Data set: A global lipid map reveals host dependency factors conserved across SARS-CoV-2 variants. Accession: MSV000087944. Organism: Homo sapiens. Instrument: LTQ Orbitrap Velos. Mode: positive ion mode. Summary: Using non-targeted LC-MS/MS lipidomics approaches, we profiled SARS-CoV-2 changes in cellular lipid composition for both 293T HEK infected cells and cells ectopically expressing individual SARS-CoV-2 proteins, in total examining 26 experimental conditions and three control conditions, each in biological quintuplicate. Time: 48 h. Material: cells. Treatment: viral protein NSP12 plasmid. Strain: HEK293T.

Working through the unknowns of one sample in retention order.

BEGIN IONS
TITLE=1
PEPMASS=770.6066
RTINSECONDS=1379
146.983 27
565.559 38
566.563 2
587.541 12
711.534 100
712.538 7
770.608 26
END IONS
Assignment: Likely formula C42H86NO7P ([M+Na]+, ion C42H86NNaO7P+).
Annotated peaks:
  146.983 C2H5NaO4P+
  565.559 C37H73O3+
  711.534 C39H77NaO7P+ (C3H9N lost)
  770.608 precursor

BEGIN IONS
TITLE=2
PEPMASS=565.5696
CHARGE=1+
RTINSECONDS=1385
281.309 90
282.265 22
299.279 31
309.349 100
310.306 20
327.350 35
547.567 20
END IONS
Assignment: Ion formula C36H73N2O2+; adduct and structure open. A better scan would help confirm this.

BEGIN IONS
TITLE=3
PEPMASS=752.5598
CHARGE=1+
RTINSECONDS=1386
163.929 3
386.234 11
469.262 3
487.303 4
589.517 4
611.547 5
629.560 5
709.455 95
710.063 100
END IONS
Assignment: Tentative composition C41H80NNaO7P+. A better scan would help confirm this. Much of the strong signal is not assigned to this ion.

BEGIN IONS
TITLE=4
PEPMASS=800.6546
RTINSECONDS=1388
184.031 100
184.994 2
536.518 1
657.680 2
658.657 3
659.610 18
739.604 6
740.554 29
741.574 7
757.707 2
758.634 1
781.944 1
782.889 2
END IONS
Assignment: Tentative composition C46H91NO7P+. A better scan would help confirm this.

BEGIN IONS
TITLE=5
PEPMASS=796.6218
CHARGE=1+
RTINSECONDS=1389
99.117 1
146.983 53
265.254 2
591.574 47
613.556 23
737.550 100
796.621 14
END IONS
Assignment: Tentative composition C44H88NNaO7P+.
Annotated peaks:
  146.983 C2H5NaO4P+
  591.574 C39H75O3+
  737.550 C41H79NaO7P+ (C3H9N lost)
  796.621 precursor

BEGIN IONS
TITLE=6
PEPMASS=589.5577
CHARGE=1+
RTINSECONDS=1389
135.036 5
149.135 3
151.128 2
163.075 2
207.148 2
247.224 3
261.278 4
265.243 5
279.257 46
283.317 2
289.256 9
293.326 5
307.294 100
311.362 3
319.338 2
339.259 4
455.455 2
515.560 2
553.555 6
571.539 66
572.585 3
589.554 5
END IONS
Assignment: Tentative composition C39H73O3+. A better scan would help confirm this. Much of the strong signal is not assigned to this ion.

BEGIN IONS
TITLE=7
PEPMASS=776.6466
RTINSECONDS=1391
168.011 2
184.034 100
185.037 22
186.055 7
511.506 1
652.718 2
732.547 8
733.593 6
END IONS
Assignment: Tentative composition C44H89NO7P+. What was isolated is the M+2 isotope of that ion.

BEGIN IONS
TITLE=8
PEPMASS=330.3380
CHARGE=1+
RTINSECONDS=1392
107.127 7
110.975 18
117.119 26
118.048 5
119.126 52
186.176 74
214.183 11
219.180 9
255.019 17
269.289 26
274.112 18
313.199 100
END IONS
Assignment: Tentative composition C20H44NO2+. Much of the strong signal is not assigned to this ion.

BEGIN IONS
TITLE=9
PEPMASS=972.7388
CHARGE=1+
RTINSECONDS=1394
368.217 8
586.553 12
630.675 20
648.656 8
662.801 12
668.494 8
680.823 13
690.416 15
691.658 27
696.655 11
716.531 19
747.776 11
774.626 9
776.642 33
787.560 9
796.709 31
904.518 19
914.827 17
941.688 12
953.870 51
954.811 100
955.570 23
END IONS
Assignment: Tentative composition C54H102NO13+. A better scan would help confirm this.

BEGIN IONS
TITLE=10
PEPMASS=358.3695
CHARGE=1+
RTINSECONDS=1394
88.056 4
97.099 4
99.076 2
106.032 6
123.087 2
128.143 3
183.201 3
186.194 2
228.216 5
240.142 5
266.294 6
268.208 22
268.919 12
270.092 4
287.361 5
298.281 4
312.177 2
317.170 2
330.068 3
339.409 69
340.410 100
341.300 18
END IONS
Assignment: Tentative composition C22H48NO2+. Much of the strong signal is not assigned to this ion.

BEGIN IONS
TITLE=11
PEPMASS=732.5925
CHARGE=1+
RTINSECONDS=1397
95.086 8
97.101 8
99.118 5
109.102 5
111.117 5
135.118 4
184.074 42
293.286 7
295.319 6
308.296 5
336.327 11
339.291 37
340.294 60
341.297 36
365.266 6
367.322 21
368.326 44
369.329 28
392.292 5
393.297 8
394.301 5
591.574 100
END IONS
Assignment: Tentative composition C41H83NO7P+.
Annotated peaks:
  95.086 C7H11+
  97.101 C7H13+
  99.118 C7H15+
  109.102 C8H13+
  111.117 C8H15+
  135.118 C10H15+
  184.074 C5H15NO4P+
  308.296 C20H38NO+
  336.327 C22H42NO+
  339.291 C21H39O3+
  367.322 C23H43O3+
  591.574 C39H75O3+

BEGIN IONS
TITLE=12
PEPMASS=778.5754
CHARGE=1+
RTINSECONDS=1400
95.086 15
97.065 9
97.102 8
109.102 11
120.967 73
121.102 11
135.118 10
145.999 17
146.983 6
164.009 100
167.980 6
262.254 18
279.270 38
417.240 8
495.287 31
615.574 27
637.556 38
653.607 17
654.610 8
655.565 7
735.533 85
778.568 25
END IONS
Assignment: Likely formula C43H82NO7P ([M+Na]+, ion C43H82NNaO7P+).
Annotated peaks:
  95.086 C7H11+
  97.065 C6H9O+
  97.102 C7H13+
  109.102 C8H13+
  121.102 C9H13+
  135.118 C10H15+
  145.999 C2H6NNaO3P+
  146.983 C2H5NaO4P+
  164.009 C2H8NNaO4P+
  262.254 C18H32N+
  279.270 C19H35O+
  417.240 C19H39NaO6P+
  495.287 C25H45NaO6P+
  615.574 C41H75O3+
  655.565 C41H76NaO4+
  735.533 C41H77NaO7P+ (C2H5N lost)
  778.568 precursor

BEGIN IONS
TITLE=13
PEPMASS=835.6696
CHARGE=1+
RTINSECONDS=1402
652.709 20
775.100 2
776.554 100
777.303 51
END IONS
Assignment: Ion formula C47H93N2NaO6P+; adduct and structure open. A better scan would help confirm this. Much of the strong signal is not assigned to this ion.

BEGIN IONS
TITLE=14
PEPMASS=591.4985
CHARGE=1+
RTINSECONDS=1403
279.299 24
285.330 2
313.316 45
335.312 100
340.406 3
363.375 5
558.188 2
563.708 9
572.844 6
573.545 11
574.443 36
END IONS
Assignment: Tentative composition C35H68NaO5+. Another ion of the same compound would help confirm this.

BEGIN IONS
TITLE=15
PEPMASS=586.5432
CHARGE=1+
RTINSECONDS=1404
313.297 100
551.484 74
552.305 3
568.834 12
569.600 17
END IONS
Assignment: Ion formula C35H72NO5+; adduct and structure open. A better scan would help confirm this. Much of the strong signal is not assigned to this ion.

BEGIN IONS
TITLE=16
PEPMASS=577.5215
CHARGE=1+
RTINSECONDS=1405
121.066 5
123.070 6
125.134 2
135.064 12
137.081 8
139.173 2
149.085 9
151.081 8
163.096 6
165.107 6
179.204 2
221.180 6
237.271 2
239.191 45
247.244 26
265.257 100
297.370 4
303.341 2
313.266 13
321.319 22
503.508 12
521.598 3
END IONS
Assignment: Tentative composition C37H69O4+. Much of the strong signal is not assigned to this ion.

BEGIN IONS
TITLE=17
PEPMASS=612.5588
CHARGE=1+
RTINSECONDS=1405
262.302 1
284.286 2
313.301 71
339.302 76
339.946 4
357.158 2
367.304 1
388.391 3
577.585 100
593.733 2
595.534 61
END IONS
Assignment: Tentative composition C37H74NO5+. Much of the strong signal is not assigned to this ion.

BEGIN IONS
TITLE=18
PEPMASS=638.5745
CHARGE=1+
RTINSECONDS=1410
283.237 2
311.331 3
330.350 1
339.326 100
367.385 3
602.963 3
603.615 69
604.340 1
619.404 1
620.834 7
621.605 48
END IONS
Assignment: Tentative composition C39H76NO5+. A better scan would help confirm this. Much of the strong signal is not assigned to this ion.

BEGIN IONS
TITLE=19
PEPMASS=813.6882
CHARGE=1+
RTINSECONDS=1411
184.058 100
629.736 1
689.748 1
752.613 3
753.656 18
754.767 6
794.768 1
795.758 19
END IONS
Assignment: Tentative composition C47H94N2O6P+. A better scan would help confirm this. Much of the strong signal is not assigned to this ion.

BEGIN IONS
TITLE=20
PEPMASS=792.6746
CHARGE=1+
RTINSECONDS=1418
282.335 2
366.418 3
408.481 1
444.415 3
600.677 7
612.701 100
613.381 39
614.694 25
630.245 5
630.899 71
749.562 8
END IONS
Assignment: Ion formula C48H90NO7+; adduct and structure open. A better scan would help confirm this. Much of the strong signal is not assigned to this ion.

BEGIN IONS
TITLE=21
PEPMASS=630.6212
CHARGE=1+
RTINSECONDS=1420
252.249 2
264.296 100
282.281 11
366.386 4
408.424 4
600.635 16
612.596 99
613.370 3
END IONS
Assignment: Ion formula C42H80NO2+; adduct and structure open. A better scan would help confirm this. Much of the strong signal is not assigned to this ion.

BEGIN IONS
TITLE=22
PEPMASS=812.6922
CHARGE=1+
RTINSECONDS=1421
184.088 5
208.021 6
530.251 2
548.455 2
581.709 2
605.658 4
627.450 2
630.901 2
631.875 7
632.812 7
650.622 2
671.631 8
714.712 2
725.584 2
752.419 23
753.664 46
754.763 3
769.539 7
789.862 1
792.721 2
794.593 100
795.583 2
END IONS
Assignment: Tentative composition C48H92NO8+. What was isolated is the M+2 isotope of that ion.
